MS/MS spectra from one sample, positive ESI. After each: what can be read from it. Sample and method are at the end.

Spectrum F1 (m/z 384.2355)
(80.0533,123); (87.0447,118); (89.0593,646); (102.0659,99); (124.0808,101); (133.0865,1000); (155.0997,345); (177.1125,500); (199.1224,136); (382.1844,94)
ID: Low-mass fragments fit 102.0659 C3H8N3O+, 89.0593 C4H9O2+, 87.0447 C4H7O2+. Commonly read as 89.0593 (polyethylene glycol unit), though other structures fit. Tentative formulas, best first: C16H30N7O4+ 0.27. Retention time: 3.1 min.

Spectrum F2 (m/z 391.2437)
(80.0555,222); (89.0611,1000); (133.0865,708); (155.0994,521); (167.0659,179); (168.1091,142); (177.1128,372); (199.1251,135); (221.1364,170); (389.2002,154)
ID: Not annotated. Retention time: 3.2 min.

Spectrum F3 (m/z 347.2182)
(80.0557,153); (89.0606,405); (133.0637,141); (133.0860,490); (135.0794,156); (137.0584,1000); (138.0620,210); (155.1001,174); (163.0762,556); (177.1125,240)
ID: Not annotated. Retention time: 3.1 min.

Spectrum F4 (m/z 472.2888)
(87.0428,93); (89.0599,717) [C4H9O2+]; (102.0676,177); (124.0803,156); (133.0853,1000); (155.0984,468); (177.1123,654); (199.1258,224); (221.1386,246) [C10H21O5+]; (243.1537,122)
ID: Best ion formula, uncertain: C24H42NO8+. This scan alone may not settle the call. Retention time: 3.2 min.

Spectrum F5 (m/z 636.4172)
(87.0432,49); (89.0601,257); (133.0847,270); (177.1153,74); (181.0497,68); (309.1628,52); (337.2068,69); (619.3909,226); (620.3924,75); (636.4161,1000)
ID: Best ion formula, uncertain: C28H62NO14+. This scan alone may not settle the call. Retention time: 3.1 min.

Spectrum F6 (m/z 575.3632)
(89.0600,863) [C4H9O2+]; (133.0867,1000); (147.1013,232) [C7H15O3+]; (177.1115,692); (191.1285,198) [C9H19O4+]; (221.1378,243) [C10H21O5+]; (235.1529,153) [C11H23O5+]; (265.1616,272); (323.2118,155); (575.3624,468) [precursor]
ID: Likely formula C26H54O13 ([M+H]+, ion C26H55O13+). Retention time: 3.0 min.
Possible structures for C26H54O13 [M+H]+ (probability): OCCOCCOCCOCCOCCOCCCCOCCOCCOCCOCCOCCOCCO 38% | something else 62%

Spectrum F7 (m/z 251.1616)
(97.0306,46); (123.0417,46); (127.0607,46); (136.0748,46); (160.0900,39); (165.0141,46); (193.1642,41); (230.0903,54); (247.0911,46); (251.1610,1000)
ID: Best ion formula, uncertain: C13H24NaO3+. This scan alone may not settle the call. Retention time: 3.2 min.

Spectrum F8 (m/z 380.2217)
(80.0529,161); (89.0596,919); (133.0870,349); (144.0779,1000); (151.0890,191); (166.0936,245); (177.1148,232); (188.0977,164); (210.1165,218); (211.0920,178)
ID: Best ion formula, uncertain: C24H30NO3+. Retention time: 3.1 min.

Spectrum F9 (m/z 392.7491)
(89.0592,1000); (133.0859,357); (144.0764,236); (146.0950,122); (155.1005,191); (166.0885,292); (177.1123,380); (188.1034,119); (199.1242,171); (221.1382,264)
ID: Low-mass fragments fit 144.0764 C5H10N3O2+, 89.0592 C4H9O2+. Commonly read as 89.0592 (polyethylene glycol unit), though other structures fit. Retention time: 3.1 min.

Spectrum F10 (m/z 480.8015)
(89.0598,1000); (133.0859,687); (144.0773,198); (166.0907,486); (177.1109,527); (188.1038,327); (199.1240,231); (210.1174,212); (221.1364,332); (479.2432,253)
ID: Low-mass fragments fit 89.0598 C4H9O2+. Commonly read as 89.0598 (polyethylene glycol unit), though other structures fit. Retention time: 3.2 min.

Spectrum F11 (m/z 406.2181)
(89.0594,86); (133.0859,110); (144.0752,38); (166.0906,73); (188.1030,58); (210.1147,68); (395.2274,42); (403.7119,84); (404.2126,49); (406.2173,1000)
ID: Reads as magnesium adduct ion (MgC16H35N4O4Cl+). Retention time: 3.1 min.

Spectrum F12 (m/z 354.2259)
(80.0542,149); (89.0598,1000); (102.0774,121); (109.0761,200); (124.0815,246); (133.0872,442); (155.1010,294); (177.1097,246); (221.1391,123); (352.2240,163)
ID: Low-mass fragments fit 109.0761 C6H9N2+, 89.0598 C4H9O2+. Commonly read as 89.0598 (polyethylene glycol unit), though other structures fit. Retention time: 3.2 min.

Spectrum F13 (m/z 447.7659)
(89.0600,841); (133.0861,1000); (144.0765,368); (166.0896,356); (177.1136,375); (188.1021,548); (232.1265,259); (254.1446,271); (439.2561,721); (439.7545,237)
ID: Low-mass fragments fit 144.0765 C5H10N3O2+, 89.0600 C4H9O2+. Commonly read as 89.0600 (polyethylene glycol unit), though other structures fit. Retention time: 3.2 min.

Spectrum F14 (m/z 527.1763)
(140.0468,28); (153.0533,44); (181.0497,1000) [C9H9O4+]; (182.0531,85); (185.0795,218); (199.0607,91) [C9H11O5+]; (325.0911,41) [C15H17O8+]; (343.1018,166) [C15H19O9+]; (524.3112,49); (525.1965,50)
ID: Likely formula C24H30O13 ([M+H]+, ion C24H31O13+). This scan alone may not settle the call. Retention time: 3.1 min.
Possible structures for C24H30O13 [M+H]+ (probability): COc1cc(C(=O)OCC2OC(Oc3cc(OC)c(OC)c(OC)c3)C(O)C(O)C2O)cc(OC)c1O 19% | COc1cc(OC)c(OC2OC(COC(=O)c3cc(OC)c(O)c(OC)c3)C(O)C(O)C2O)c(OC)c1 (in silico) 3% | something else 78%

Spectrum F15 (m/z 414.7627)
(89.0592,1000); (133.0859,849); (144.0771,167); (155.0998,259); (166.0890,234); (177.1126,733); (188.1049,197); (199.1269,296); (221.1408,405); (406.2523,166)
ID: Low-mass fragments fit 89.0592 C4H9O2+. Commonly read as 89.0592 (polyethylene glycol unit), though other structures fit. Retention time: 3.1 min.

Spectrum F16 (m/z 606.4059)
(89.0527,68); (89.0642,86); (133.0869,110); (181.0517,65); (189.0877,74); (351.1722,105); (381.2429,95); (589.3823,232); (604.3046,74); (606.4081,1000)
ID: Best ion formula, uncertain: C27H60NO13+. This scan alone may not settle the call. Retention time: 3.2 min.

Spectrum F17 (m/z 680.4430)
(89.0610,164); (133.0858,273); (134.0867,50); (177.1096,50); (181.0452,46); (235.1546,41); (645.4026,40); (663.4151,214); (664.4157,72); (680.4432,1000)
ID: Neutral losses: NH3 to 663.4151. Retention time: 3.2 min.

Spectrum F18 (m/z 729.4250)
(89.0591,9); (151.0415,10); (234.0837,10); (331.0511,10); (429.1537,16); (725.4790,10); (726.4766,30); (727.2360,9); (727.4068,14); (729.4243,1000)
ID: Low-mass fragments fit 89.0591 C4H9O2+. Commonly read as 89.0591 (polyethylene glycol unit), though other structures fit. Retention time: 3.2 min.

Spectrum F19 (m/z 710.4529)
(89.0596,185) [C4H9O2+]; (133.0861,153); (177.1124,102); (181.0493,177) [C9H9O4+]; (182.0521,47); (193.0877,57) [C14H11N+•]; (367.2104,64) [C20H31O6+]; (693.4271,162) [C31H65O16+ (NH3 lost)]; (694.4299,70); (710.4557,1000) [precursor]
ID: Best ion formula, uncertain: C31H68NO16+. Retention time: 3.1 min.

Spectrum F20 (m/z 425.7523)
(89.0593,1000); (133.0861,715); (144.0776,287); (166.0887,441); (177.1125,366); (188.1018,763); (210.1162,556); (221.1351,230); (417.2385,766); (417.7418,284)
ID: Low-mass fragments fit 89.0593 C4H9O2+. Commonly read as 89.0593 (polyethylene glycol unit), though other structures fit. Retention time: 3.1 min.

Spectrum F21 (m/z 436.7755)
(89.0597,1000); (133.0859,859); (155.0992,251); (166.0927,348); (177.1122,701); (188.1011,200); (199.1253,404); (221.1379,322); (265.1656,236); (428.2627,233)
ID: Low-mass fragments fit 89.0597 C4H9O2+. Commonly read as 89.0597 (polyethylene glycol unit), though other structures fit. Retention time: 3.2 min.

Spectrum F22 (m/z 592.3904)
(87.0438,103) [C4H7O2+]; (89.0602,373) [C4H9O2+]; (133.0847,433); (177.1112,154); (235.1528,76); (265.1570,71); (557.3547,69) [C26H53O12+ (H2O + NH3 lost)]; (575.3648,584) [C26H55O13+ (NH3 lost)]; (576.3654,118); (592.3917,1000) [precursor]
ID: Best ion formula, uncertain: C26H58NO13+. This scan alone may not settle the call. Retention time: 3.0 min.
Possible structures for C26H54O13 [M+NH4]+ (probability): OCCOCCOCCOCCOCCOCCCCOCCOCCOCCOCCOCCOCCO 32% | something else 68%

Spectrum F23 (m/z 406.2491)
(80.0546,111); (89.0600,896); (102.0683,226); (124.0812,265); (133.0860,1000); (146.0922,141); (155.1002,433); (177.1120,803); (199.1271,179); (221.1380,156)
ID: Low-mass fragments fit 146.0922 C5H12N3O2+, 89.0600 C4H9O2+. Commonly read as 89.0600 (polyethylene glycol unit), though other structures fit. Retention time: 3.1 min.

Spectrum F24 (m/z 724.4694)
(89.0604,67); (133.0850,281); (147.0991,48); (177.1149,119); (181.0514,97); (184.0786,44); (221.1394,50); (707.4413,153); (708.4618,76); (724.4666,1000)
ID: Neutral losses: NH3 to 707.4413. Retention time: 3.2 min.

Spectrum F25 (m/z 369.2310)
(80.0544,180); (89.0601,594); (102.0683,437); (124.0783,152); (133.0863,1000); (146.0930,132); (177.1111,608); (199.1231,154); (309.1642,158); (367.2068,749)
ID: Low-mass fragments fit 89.0601 C4H9O2+. Commonly read as 89.0601 (polyethylene glycol unit), though other structures fit. Retention time: 3.1 min.

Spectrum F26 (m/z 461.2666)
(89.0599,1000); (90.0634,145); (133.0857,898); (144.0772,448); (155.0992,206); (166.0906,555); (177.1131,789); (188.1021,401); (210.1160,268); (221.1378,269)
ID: Low-mass fragments fit 89.0599 C4H9O2+. Commonly read as 89.0599 (polyethylene glycol unit), though other structures fit. Retention time: 3.2 min.

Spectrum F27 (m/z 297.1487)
(97.0635,62); (107.0488,286) [C7H7O+]; (133.0651,1000) [C9H9O+]; (134.0696,88); (149.0948,66); (177.0923,156); (191.1073,319) [C12H15O2+]; (193.1291,61); (237.0976,79); (279.1595,65)
ID: Likely formula C19H20O3 ([M+H]+, ion C19H21O3+). Retention time: 3.1 min.

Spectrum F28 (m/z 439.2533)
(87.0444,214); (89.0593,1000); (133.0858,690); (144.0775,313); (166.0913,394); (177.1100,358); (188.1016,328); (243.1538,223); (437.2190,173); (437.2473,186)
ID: Low-mass fragments fit 89.0593 C4H9O2+, 87.0444 C4H7O2+. Commonly read as 89.0593 (polyethylene glycol unit), though other structures fit. Retention time: 3.2 min.

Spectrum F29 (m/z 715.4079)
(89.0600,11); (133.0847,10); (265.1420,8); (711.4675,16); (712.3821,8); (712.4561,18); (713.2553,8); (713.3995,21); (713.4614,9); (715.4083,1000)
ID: Best ion formula, uncertain: C31H64NaO16+. Another ion of the same compound would help confirm this. Retention time: 3.1 min.

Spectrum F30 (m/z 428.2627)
(87.0450,134) [C4H7O2+]; (89.0598,1000) [C4H9O2+]; (102.0680,214); (124.0810,209); (133.0856,803); (146.0952,131); (155.0987,317); (177.1116,578); (199.1255,168); (221.1381,186) [C10H21O5+]
ID: Best ion formula, uncertain: C22H38NO7+. This scan alone may not settle the call. Retention time: 3.2 min.
